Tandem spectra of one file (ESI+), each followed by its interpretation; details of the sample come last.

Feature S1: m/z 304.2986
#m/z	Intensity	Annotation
304.2989	999	C21H38N+ precursor
212.2368	213	C14H30N+ (C7H8 lost)
91.0541	364	C7H7+
Result: [M]+ of C21H38N: Benzododecinium, CCCCCCCCCCCC[N+](C)(C)Cc1ccccc1, or an isomer much like it. Retention time: 5.0 min.
Structure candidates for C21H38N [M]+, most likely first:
Benzododecinium, CCCCCCCCCCCC[N+](C)(C)Cc1ccccc1: 97%
not listed: 3%

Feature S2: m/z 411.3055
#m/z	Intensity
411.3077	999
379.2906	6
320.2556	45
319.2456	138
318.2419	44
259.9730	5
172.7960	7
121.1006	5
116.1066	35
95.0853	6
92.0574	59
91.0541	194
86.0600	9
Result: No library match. No formula scored well. Low-mass fragments fit 116.1066 C6H14NO+, 91.0541 C7H7+. Possible markers: 91.0541 (benzyl or tropylium). Retention time: 5.0 min.

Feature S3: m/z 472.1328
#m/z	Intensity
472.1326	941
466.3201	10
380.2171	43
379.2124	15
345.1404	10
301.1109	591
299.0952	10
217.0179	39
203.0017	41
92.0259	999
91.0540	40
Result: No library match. Tentative formulas, best first: C25H27ClNO4S+ (score 0.09, explains 86%). Retention time: 5.1 min.

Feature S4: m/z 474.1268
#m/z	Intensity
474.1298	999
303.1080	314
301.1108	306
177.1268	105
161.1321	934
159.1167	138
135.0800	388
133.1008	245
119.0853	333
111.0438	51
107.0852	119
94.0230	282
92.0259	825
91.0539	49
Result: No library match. No formula scored well. Low-mass fragments fit 161.1321 C12H17+, 159.1167 C12H15+, 135.0800 C9H11O+, 133.1008 C10H13+, 119.0853 C9H11+, 111.0438 C6H7O2+, 107.0852 C8H11+, 91.0539 C7H7+. Retention time: 5.1 min.

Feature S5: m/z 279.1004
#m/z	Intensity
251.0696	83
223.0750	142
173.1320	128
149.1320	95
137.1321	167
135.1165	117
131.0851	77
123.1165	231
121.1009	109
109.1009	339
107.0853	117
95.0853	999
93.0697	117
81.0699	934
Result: Best ion formula, uncertain: C18H15O3+. Retention time: 5.1 min.

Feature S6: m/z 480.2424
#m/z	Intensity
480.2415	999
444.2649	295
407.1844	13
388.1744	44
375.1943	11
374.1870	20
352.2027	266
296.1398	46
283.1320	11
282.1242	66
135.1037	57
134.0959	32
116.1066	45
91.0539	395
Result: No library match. No formula scored well. Precursor loses HCl to 444.2649. Low-mass fragments fit 134.0959 C9H12N+, 116.1066 C6H14NO+, 91.0539 C7H7+. Possible markers: 91.0539 (benzyl or tropylium). Retention time: 5.1 min.

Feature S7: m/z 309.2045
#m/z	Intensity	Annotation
309.2042	119	C18H29O4+ precursor
291.2308	41
277.1787	43	C17H25O3+ (CH4O lost)
253.1427	194	C14H21O4+ (C4H8 lost)
221.1168	999	C13H17O3+ (C5H12O lost)
203.1061	118
193.1219	160	C12H17O2+
175.1114	302	C12H15O+
165.0543	98	C9H9O3+
161.0958	101	C11H13O+
133.1008	81	C10H13+
115.0387	873	C5H7O3+
87.0439	118	C4H7O2+
85.0283	828	C4H5O2+
Result: Ion C18H29O4+, likely [M+H]+ of C18H28O4; structure open. Retention time: 5.2 min.

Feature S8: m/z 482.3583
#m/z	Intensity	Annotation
482.3580	221	C24H53NO6P+ precursor
446.2630	289
444.2654	265
390.1746	120
354.2004	216
352.2031	231
284.1203	59
184.0727	126	C5H15NO4P+
135.1038	91
124.9995	50	C2H6O4P+
116.1068	66	C6H14NO+
104.1067	999	C5H14NO+
91.0541	620	C7H7+
86.0963	99	C5H12N+
Result: Ion C24H53NO6P+, likely [M+H]+ of C24H52NO6P; structure open. Class: Glycerophospholipids. Retention time: 5.2 min.

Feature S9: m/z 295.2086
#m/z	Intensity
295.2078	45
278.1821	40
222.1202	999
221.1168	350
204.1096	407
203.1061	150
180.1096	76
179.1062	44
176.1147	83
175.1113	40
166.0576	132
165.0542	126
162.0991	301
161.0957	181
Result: The ion is C17H28NO3+. What was isolated is the M+1 isotope of that ion. Retention time: 5.2 min.

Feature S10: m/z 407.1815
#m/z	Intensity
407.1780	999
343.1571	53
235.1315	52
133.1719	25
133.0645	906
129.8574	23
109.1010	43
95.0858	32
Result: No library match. Tentative formulas, best first: C23H28NaO5+ (score 0.17, explains 74%). Retention time: 5.3 min.

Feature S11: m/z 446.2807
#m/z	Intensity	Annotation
446.2807	999	C27H41ClNO2+ precursor
354.2185	296	C20H33ClNO2+ (C7H8 lost)
334.1556	8
320.2570	19	C20H34NO2+
267.1499	13	C16H24ClO+
125.0149	20	C7H6Cl+
116.1067	8
91.0540	246	C7H7+
Result: Tentatively Strepthonium A, CC(C)(C)CC(C)(C)c1ccc(OCCOCC[N+](C)(C)Cc2ccccc2)c(Cl)c1 (C27H41ClNO2, [M]+). Class: Benzene and substituted derivatives. Retention time: 5.3 min.
Structure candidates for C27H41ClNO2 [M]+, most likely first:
Strepthonium A, CC(C)(C)CC(C)(C)c1ccc(OCCOCC[N+](C)(C)Cc2ccccc2)c(Cl)c1: 65%
not listed: 35%

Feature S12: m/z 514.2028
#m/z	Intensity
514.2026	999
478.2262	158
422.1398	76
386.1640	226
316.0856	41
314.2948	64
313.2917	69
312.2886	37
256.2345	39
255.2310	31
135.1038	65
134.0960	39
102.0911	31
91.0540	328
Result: The ion is C25H33NNaO9+. This ion alone may not settle the call. Retention time: 5.3 min.

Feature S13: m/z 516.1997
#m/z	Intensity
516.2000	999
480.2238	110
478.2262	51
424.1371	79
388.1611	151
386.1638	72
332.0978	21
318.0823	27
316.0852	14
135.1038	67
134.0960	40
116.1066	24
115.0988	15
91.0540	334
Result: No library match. No formula scored well. Precursor loses HCl to 480.2238. Low-mass fragments fit 134.0960 C9H12N+, 116.1066 C6H14NO+, 91.0540 C7H7+. Possible markers: 91.0540 (benzyl or tropylium). Retention time: 5.3 min.

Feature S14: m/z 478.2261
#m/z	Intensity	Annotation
478.2264	999	C34H28N3+ precursor
386.1640	341	C27H20N3+ (C7H8 lost)
299.0952	30
134.0962	8
119.0851	18	C9H11+
116.1066	9
91.0540	274	C7H7+
86.0601	9
84.0809	6
Result: Best ion formula, uncertain: C34H28N3+. Retention time: 5.4 min.
Structure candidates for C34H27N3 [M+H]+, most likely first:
Nc1c2c(nc3c1c(-c1ccccc1)c(-c1ccccc1)n3Cc1ccccc1)-c1ccccc1CC2: 10%
not listed: 90%

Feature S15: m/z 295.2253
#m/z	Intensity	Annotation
277.2154	999	C18H29O2+ (H2O lost)
249.2206	239	C17H29O+ (CH2O2 lost)
161.1321	225	C12H17+
151.1114	312	C10H15O+
149.1324	158	C11H17+
147.1165	175	C11H15+
133.1009	175	C10H13+
109.1009	157	C8H13+
107.0852	216	C8H11+
105.0697	164	C8H9+
95.0853	227	C7H11+
95.0489	200	C6H7O+
93.0697	242	C7H9+
81.0698	297	C6H9+
Result: A weak lead: FA 18:3;O, C18H30O3, [M+H]+. Retention time: 5.4 min.

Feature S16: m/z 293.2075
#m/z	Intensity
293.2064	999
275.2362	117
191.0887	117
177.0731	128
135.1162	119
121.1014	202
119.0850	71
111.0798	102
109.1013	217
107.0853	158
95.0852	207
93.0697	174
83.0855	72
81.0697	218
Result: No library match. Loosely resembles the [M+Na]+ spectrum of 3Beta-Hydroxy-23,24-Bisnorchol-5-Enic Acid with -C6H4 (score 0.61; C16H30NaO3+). Tentative formulas, best first: C16H30NaO3+ (score 0.13, explains 77%). Low-mass fragments fit 109.1013 C8H13+, 95.0852 C7H11+, 93.0697 C7H9+, 83.0855 C6H11+, 81.0697 C6H9+. Retention time: 5.4 min.

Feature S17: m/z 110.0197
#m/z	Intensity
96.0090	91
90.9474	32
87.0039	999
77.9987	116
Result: Probably not a sample metabolite as such: magnesium adduct ion, MgC2H4N3O+. This scan alone may not settle the call. Retention time: 5.4 min.

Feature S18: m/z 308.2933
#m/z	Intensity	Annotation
308.2937	497	C20H38NO+ precursor
291.2672	732	C20H35O+ (NH3 lost)
273.2567	558	C20H33+ (H2O + NH3 lost)
147.1165	271	C11H15+
135.1164	306	C10H15+
133.1009	302	C10H13+
123.1165	308	C9H15+
121.1008	383	C9H13+
109.1009	704	C8H13+
97.1010	470	C7H13+
95.0853	999	C7H11+
93.0697	229	C7H9+
83.0854	523	C6H11+
81.0698	880	C6H9+
Result: A weak lead: FA 20:2 amide, C20H37NO, [M+H]+. Retention time: 5.4 min.

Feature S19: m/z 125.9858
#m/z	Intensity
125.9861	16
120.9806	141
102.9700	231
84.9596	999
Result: Probably not a sample metabolite as such: calcium adduct ion, CaC3H4NO2+. Retention time: 5.4 min.

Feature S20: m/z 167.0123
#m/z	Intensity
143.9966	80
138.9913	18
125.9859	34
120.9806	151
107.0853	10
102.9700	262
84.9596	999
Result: Likely inorganic or metal-containing ion. Retention time: 5.5 min.

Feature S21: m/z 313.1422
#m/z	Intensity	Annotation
277.2510	294
259.2412	287
165.1107	259
164.1064	255
149.0231	456	C8H5O3+
123.1169	254	C9H15+
121.1009	288	C9H13+
111.1165	283	C8H15+
109.1009	410	C8H13+
97.1009	408	C7H13+
95.0854	695	C7H11+
91.0541	999	C7H7+
83.0855	433	C6H11+
81.0699	550	C6H9+
Result: Best ion formula, uncertain: C19H21O4+. Retention time: 5.5 min.

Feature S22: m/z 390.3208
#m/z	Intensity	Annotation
355.2837	999	C21H39O4+ (H2O + NH3 lost)
299.2571	149	C18H35O3+ (C3H9NO2 lost)
281.2465	82	C18H33O2+
263.2362	124	C18H31O+
245.2258	144	C18H29+
155.1427	209	C10H19O+
137.1321	75	C10H17+
123.1166	83	C9H15+
111.1166	72	C8H15+
109.1010	146	C8H13+
97.1010	137	C7H13+
95.0853	270	C7H11+
83.0855	128	C6H11+
81.0699	247	C6H9+
Result: Probably MG 18:1;O, C21H40O5, as [M+NH4]+. Retention time: 5.5 min.

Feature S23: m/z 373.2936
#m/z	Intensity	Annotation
355.2839	999	C21H39O4+ (H2O lost)
263.2359	481	C18H31O+
245.2256	387	C18H29+
161.1325	143	C12H17+
155.1428	364	C10H19O+
137.1324	179	C10H17+
123.1165	215	C9H15+
109.1010	416	C8H13+
97.1010	295	C7H13+
95.0853	700	C7H11+
93.0697	147	C7H9+
85.1010	167	C6H13+
83.0855	285	C6H11+
81.0699	618	C6H9+
Result: A weak lead: MG 18:1;O, C21H40O5, [M+H]+. Retention time: 5.5 min.

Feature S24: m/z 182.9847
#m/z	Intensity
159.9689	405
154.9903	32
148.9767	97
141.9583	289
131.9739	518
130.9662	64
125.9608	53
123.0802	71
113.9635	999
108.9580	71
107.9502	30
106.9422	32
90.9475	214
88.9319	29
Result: Likely inorganic or metal-containing ion. Retention time: 5.5 min.

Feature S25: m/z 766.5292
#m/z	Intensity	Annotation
335.2570	52	C21H35O3+
291.2309	252	C19H31O2+
247.2054	258	C17H27O+
184.0728	72
177.1116	163	C8H17O4+
165.0913	66	C10H13O2+
149.0961	70	C10H13O+
147.0801	126	C10H11O+
133.0856	669	C6H13O3+
131.0702	99	C6H11O3+
121.0646	131	C8H9O+
89.0596	999	C4H9O2+
87.0439	251	C4H7O2+
85.1011	176	C6H13+
Result: Tentatively CCCCCCCCCc1ccc(OCCOCCOCCOCCOCCOCCOCCOCCOCCOCCOCCOCCO)cc1 or a related isomer (C39H72O13, [M+NH4]+). Retention time: 5.5 min.
Structure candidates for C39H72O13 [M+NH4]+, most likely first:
CCCCCCCCCc1ccc(OCCOCCOCCOCCOCCOCCOCCOCCOCCOCCOCCOCCO)cc1: 33%
CCCCCCC(C)(C)c1ccc(OCCOCCOCCOCCOCCOCCOCCOCCOCCOCCOCCOCCO)cc1: 4%
not listed: 63%

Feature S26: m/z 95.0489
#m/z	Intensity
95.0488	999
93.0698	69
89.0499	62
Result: Best ion formula, uncertain: C6H7O+. Possibly formed in the source. Retention time: 5.5 min.

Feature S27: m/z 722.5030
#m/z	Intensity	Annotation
705.4739	56	C37H69O12+ (NH3 lost)
335.2571	70	C21H35O3+
291.2309	330	C19H31O2+
247.2050	257	C17H27O+
177.1118	199	C8H17O4+
165.0910	80	C10H13O2+
149.0964	63	C10H13O+
147.0801	131	C10H11O+
133.0856	716	C6H13O3+
131.0703	91	C6H11O3+
121.0646	173	C8H9O+
89.0596	999	C4H9O2+
87.0439	249	C4H7O2+
85.1011	206	C6H13+
Result: Tentatively CCCCCCCCCc1ccc(OCCOCCOCCOCCOCCOCCOCCOCCOCCOCCOCCO)cc1 or a related isomer (C37H68O12, [M+NH4]+). Class: Phenol ethers. Retention time: 5.6 min.
Structure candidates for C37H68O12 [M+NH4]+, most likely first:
CCCCCCCCCc1ccc(OCCOCCOCCOCCOCCOCCOCCOCCOCCOCCOCCO)cc1: 37%
CCCCCCC(C)(C)c1ccc(OCCOCCOCCOCCOCCOCCOCCOCCOCCOCCOCCO)cc1: 11%
CCC(C)CCC(CC)c1ccc(OCCOCCOCCOCCOCCOCCOCCOCCOCCOCCOCCO)cc1: 6%
not listed: 46%

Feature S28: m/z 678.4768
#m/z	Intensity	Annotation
661.4509	64	C35H65O11+ (NH3 lost)
335.2569	64	C21H35O3+
291.2309	338	C19H31O2+
247.2052	271	C17H27O+
177.1117	194	C8H17O4+
165.0907	103	C10H13O2+
149.0958	77	C10H13O+
147.0799	117	C10H11O+
133.0856	670	C6H13O3+
131.0697	89	C6H11O3+
121.0645	199	C8H9O+
89.0596	999	C4H9O2+
87.0440	215	C4H7O2+
85.1011	183	C6H13+
Result: Tentatively CCCCCCCCCc1ccc(OCCOCCOCCOCCOCCOCCOCCOCCOCCOCCO)cc1 or a related isomer (C35H64O11, [M+NH4]+). Retention time: 5.6 min.
Structure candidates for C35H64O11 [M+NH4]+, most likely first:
CCCCCCCCCc1ccc(OCCOCCOCCOCCOCCOCCOCCOCCOCCOCCO)cc1: 18%
CCCCCCC(C)(C)c1ccc(OCCOCCOCCOCCOCCOCCOCCOCCOCCOCCO)cc1: 14%
CC(C)CC(C)CC(C)c1ccc(OCCOCCOCCOCCOCCOCCOCCOCCOCCOCCO)cc1: 6%
not listed: 62%

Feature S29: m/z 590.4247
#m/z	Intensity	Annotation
573.3984	175	C31H57O9+ (NH3 lost)
447.2579	80	C22H39O9+
335.2573	68
291.2310	427	C19H31O2+
247.2051	294	C17H27O+
209.1166	76	C12H17O3+
177.1120	215
165.0907	213	C10H13O2+
147.0801	106	C10H11O+
133.0856	730
121.0645	278	C8H9O+
89.0596	999
87.0440	151	C4H7O2+
85.1011	207	C6H13+
Result: Tentatively CCCCCCCCCc1ccc(OCCOCCOCCOCCOCCOCCOCCOCCO)cc1 or a related isomer (C31H56O9, [M+NH4]+). Class: Phenol ethers. Retention time: 5.6 min.
Structure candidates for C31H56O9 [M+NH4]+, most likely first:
CCCCCCCCCc1ccc(OCCOCCOCCOCCOCCOCCOCCOCCO)cc1: 30%
CCCCCCC(C)(C)c1ccc(OCCOCCOCCOCCOCCOCCOCCOCCO)cc1: 20%
not listed: 50%

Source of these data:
Organism or sample type: Homo sapiens
MS platform: Q Exactive
Study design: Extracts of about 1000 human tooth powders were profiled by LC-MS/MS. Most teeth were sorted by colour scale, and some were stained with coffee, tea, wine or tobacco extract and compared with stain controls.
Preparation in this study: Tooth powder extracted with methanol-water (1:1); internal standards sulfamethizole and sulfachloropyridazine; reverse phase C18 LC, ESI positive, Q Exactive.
Extract: methanol-water (1:1)
Method: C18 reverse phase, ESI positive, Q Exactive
Clinical group: no disease reported
Material: tooth powder
Study: phase2 1000 teeth
Tags: Teeth, Stains
